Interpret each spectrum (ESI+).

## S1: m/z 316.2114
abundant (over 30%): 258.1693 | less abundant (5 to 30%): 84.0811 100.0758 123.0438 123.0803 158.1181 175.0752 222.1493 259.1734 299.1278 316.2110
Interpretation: Best ion formula, uncertain: C16H30NO5+. Elutes at 2.5 min.
Peaks: 316.2110 precursor; 258.1693 C13H24NO4+ (loss of C3H6O); 222.1493 C13H20NO2+ (loss of C3H10O3); 158.1181 C8H16NO2+; 123.0803 C8H11O+; 123.0438 C7H7O2+; 100.0758 C5H10NO+; 84.0811 C5H10N+

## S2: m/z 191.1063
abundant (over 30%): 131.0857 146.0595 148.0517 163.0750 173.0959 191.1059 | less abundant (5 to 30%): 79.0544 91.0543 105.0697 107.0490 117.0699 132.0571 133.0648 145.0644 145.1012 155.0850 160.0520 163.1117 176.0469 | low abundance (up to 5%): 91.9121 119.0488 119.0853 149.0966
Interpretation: Ion formula C12H15O2+; adduct and structure open. A better scan would help confirm this. Elutes at 2.5 min.
Peaks: 191.1059 precursor; 173.0959 C12H13O+ (loss of H2O); 163.1117 C11H15O+ (loss of CO); 163.0750 C10H11O2+ (loss of C2H4); 155.0850 C12H11+ (loss of 2 H2O); 149.0966 C10H13O+ (loss of C2H2O); 148.0517 C9H8O2+•; 145.1012 C11H13+ (loss of CH2O2); 145.0644 C10H9O+ (loss of C2H6O); 133.0648 C9H9O+ (loss of C3H6O); 132.0571 C9H8O+•; 131.0857 C10H11+ (loss of C2H4O2); 119.0853 C9H11+ (loss of C3H4O2); 119.0488 C8H7O+ (loss of C4H8O); 117.0699 C9H9+ (loss of C3H6O2); 107.0490 C7H7O+ (loss of C5H8O); 105.0697 C8H9+ (loss of C4H6O2); 91.0543 C7H7+; 79.0544 C6H7+

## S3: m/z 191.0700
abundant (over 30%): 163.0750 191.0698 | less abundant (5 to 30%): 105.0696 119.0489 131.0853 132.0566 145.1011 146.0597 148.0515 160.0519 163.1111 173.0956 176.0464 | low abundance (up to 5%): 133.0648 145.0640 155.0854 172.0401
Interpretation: Tentatively 3,4-Dimethoxycinnamic acid, COc1ccc(C=CC(=O)O)cc1OC or a related isomer (C11H12O4, [M+H-H2O]+). Elutes at 2.6 min.
Structure candidates for C11H12O4 [M+H-H2O]+, most likely first: 3,4-Dimethoxycinnamic acid, COc1ccc(C=CC(=O)O)cc1OC 0.43; 3,5-Dimethoxycinnamic acid, COc1cc(C=CC(=O)O)cc(OC)c1 0.03; none of these 0.54
Peaks: 191.0698 precursor; 163.0750 C10H11O2+ (loss of CO); 160.0519 C10H8O2+•; 148.0515 C9H8O2+•; 145.0640 C10H9O+ (loss of CH2O2); 133.0648 C9H9O+ (loss of C2H2O2); 119.0489 C8H7O+ (loss of C3H4O2); 105.0696 C8H9+ (loss of C3H2O3)

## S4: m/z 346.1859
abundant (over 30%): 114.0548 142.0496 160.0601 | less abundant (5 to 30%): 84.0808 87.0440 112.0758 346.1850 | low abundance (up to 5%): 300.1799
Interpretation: By mass alone: 142.0496 C6H8NO3+, 114.0548 C5H8NO2+, 112.0758 C6H10NO+, 87.0440 C4H7O2+, 84.0808 C5H10N+. No confident formula. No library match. Elutes at 2.6 min.

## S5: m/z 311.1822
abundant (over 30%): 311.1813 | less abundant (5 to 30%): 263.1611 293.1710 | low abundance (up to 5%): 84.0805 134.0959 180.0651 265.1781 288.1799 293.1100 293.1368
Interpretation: Best ion formula, uncertain: C15H28NaO5+. Elutes at 2.6 min.
Peaks: 311.1813 precursor; 293.1710 C15H26NaO4+ (loss of H2O); 265.1781 C14H26NaO3+ (loss of CH2O2); 263.1611 C14H24NaO3+ (loss of CH4O2)

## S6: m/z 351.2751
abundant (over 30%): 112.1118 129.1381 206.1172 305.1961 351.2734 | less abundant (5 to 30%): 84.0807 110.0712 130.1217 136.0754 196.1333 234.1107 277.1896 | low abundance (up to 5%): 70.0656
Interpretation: Ion C19H35N4O2+, likely [M+H]+ of C19H34N4O2; structure open. Elutes at 2.6 min.
Structure candidates for C19H34N4O2 [M+H]+, most likely first: NCCCNCCCCNCCCNC(=O)CCc1ccc(O)cc1 0.45; NCCCNCCCCNCCCNC(=O)CCc1ccccc1O 0.06; NCCCNCCCCNCCCNC(=O)CCc1cccc(O)c1 0.05; none of these 0.44
Peaks: 351.2734 precursor; 277.1896 C16H25N2O2+ (loss of C3H10N2); 206.1172 C12H16NO2+; 196.1333 C11H18NO2+; 136.0754 C8H10NO+; 130.1217 C7H16NO+; 129.1381 C7H17N2+; 112.1118 C7H14N+; 110.0712 C5H8N3+; 84.0807 C5H10N+; 70.0656 C4H8N+

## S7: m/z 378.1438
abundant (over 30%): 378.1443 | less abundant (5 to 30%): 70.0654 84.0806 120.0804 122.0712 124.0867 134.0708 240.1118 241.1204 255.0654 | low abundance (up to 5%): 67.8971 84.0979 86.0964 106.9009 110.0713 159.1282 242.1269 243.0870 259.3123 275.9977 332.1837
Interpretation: Candidate ion formulas, none certain: C21H20N3O4+, score 0.52. The first would be C21H19N3O4 as [M+H]+. If C21H20N3O4+: assigned ions: 255.0654 C15H11O4+, 240.1118 C14H14N3O+, 134.0708 C7H8N3+, 124.0867 C6H10N3+, 122.0712 C6H8N3+, 120.0804 C8H10N+, 110.0713 C5H8N3+, 86.0964 C5H12N+, 84.0806 C5H10N+, 70.0654 C4H8N+. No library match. Elutes at 2.6 min.

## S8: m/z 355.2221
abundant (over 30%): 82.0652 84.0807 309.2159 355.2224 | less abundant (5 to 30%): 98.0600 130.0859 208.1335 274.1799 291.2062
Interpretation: Best ion formula, uncertain: C18H31N2O5+. A better scan would help confirm this. Elutes at 2.6 min.
Peaks: 355.2224 precursor; 309.2159 C17H29N2O3+ (loss of CH2O2); 291.2062 C17H27N2O2+ (loss of CH2O2 + H2O); 274.1799 C17H24NO2+ (loss of CH7NO3); 208.1335 C12H18NO2+; 130.0859 C6H12NO2+; 98.0600 C5H8NO+; 84.0807 C5H10N+; 82.0652 C5H8N+

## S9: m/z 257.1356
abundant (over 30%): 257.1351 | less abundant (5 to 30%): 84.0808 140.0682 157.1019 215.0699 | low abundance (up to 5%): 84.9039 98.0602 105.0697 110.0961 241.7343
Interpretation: Best ion formula, uncertain: C16H18NO2+. The selected precursor is its M+1 isotope peak. Elutes at 2.6 min.

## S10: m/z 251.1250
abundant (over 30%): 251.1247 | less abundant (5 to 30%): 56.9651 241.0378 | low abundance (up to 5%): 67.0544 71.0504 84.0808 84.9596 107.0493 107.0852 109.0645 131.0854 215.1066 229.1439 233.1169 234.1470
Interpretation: By mass alone: 107.0852 C8H11+, 84.0808 C5H10N+, 67.0544 C5H7+. No confident formula. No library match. Elutes at 2.6 min.

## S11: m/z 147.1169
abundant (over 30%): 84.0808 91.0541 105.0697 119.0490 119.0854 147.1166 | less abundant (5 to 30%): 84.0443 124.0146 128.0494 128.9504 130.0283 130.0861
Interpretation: Mass differences fit C2H4 to 119.0854, C3H6 to 105.0697, C4H8 to 91.0541. By mass alone: 119.0854 C9H11+, 105.0697 C8H9+, 91.0541 C7H7+. Often a marker: 91.0541 (benzyl or tropylium); isomers are possible. No confident formula. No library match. Elutes at 2.6 min.

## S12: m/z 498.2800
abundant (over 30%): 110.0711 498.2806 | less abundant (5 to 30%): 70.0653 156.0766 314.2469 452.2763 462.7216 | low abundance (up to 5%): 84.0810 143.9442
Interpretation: Best ion formula, uncertain: C24H40N3O8+. Class: Carboxylic acids and derivatives. A better scan would help confirm this. Elutes at 2.6 min.
Peaks: 498.2806 precursor; 452.2763 C23H38N3O6+ (loss of CH2O2); 314.2469 C21H32NO+; 156.0766 C6H10N3O2+; 110.0711 C5H8N3+; 84.0810 C5H10N+; 70.0653 C4H8N+

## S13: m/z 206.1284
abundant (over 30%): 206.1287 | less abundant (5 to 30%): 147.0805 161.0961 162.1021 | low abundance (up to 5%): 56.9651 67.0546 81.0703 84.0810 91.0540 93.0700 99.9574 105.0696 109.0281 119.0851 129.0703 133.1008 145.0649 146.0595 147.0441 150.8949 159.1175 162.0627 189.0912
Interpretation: Best ion formula, uncertain: C11H16N3O+. Elutes at 2.7 min.
Peaks: 206.1287 precursor; 162.1021 C9H12N3+ (loss of C2H4O); 147.0805 C10H11O+ (loss of CH5N3); 146.0595 C9H8NO+ (loss of C2H8N2); 145.0649 C10H9O+ (loss of CH7N3); 133.1008 C10H13+ (loss of CH3N3O); 129.0703 C10H9+ (loss of CH7N3O); 119.0851 C9H11+ (loss of C2H5N3O); 105.0696 C8H9+; 93.0700 C7H9+; 91.0540 C7H7+; 84.0810 C5H10N+; 81.0703 C6H9+; 67.0546 C5H7+

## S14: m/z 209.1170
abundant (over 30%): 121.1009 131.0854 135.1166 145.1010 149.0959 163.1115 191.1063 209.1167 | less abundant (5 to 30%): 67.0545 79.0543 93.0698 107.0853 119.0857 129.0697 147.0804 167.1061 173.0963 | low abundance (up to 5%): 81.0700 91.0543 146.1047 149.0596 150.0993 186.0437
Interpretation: Tentatively 12-hydroxyjasmonic acid, O=C(O)CC1CCC(=O)C1CC=CCCO or a related isomer (C12H18O4, [M+H-H2O]+). Elutes at 2.7 min.
Structure candidates for C12H18O4 [M+H-H2O]+, most likely first: 12-hydroxyjasmonic acid, O=C(O)CC1CCC(=O)C1CC=CCCO 0.22; 4'-hydroxyjasmonic acid, CC(O)C=CCC1C(=O)CCC1CC(=O)O 0.06; none of these 0.72
Peaks: 209.1167 precursor; 191.1063 C12H15O2+ (loss of H2O); 173.0963 C12H13O+ (loss of 2 H2O); 167.1061 C10H15O2+ (loss of C2H2O); 163.1115 C11H15O+ (loss of CH2O2); 149.0959 C10H13O+ (loss of C2H4O2); 149.0596 C9H9O2+ (loss of C3H8O); 147.0804 C10H11O+ (loss of C2H6O2); 145.1010 C11H13+ (loss of CH2O2 + H2O); 135.1166 C10H15+ (loss of C2H2O3); 131.0854 C10H11+ (loss of C2H6O3); 129.0697 C10H9+ (loss of C2H8O3); 121.1009 C9H13+ (loss of C3H4O3); 119.0857 C9H11+ (loss of C3H6O3); 107.0853 C8H11+; 93.0698 C7H9+; 91.0543 C7H7+; 81.0700 C6H9+; 79.0543 C6H7+; 67.0545 C5H7+

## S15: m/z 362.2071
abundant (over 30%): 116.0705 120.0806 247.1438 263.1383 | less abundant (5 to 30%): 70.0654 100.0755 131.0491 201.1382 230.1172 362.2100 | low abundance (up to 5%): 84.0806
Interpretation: Tentatively Val-Phe-Pro, CC(C)C(N)C(=O)NC(Cc1ccccc1)C(=O)N1CCCC1C(=O)O or a related isomer (C19H27N3O4, [M+H]+). Class: Carboxylic acids and derivatives. Elutes at 2.7 min.
Peaks: 362.2100 precursor; 263.1383 C14H19N2O3+ (loss of C5H9NO); 247.1438 C14H19N2O2+; 230.1172 C14H16NO2+; 201.1382 C13H17N2+; 131.0491 C9H7O+; 120.0806 C8H10N+; 116.0705 C5H10NO2+; 100.0755 C5H10NO+; 84.0806 C5H10N+; 70.0654 C4H8N+

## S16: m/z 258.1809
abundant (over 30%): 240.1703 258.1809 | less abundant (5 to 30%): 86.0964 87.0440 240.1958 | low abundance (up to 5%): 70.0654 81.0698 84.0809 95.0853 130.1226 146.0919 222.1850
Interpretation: Mass differences fit H2O to 240.1703. By mass alone: 146.0919 C5H12N3O2+, 130.1226 C7H16NO+, 95.0853 C7H11+, 87.0440 C4H7O2+, 86.0964 C5H12N+, 84.0809 C5H10N+, 81.0698 C6H9+, 70.0654 C4H8N+. Often a marker: 86.0964 (leucine or isoleucine immonium); isomers are possible. No confident formula. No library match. Elutes at 2.7 min.

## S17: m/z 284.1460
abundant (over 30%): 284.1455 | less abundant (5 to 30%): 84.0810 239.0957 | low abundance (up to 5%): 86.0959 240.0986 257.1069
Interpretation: Best ion formula, uncertain: C12H23NNaO5+. Another ion of the same compound would help confirm this. Elutes at 2.7 min.

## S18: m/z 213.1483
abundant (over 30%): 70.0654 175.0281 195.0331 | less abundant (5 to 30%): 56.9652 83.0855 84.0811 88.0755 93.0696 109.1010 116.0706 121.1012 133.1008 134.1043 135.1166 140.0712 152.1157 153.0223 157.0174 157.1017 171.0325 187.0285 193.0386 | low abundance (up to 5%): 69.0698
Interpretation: By mass alone: 140.0712 C7H10NO2+, 135.1166 C10H15+, 121.1012 C9H13+, 109.1010 C8H13+, 93.0696 C7H9+, 83.0855 C6H11+. No confident formula. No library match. Elutes at 2.7 min.

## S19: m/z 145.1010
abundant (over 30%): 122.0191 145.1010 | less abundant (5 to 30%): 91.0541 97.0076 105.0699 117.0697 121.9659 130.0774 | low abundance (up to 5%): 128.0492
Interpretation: Ion formula C11H13+; adduct and structure open. May be an in-source fragment. Elutes at 2.7 min.

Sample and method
Organism or sample type: Mus musculus
MS platform: Q Exactive
Latitude and longitude as deposited: 42.06 N, 87.67 W
Time: pre sleep deprivation
Method: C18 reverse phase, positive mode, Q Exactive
Extract: methanol-water (1:1)
Sleep: sleep deprivation
Treatment: BBS (control)
Strain: C57BL/6N
Material: stool
Data set: ONR Primary - Stool
Accession: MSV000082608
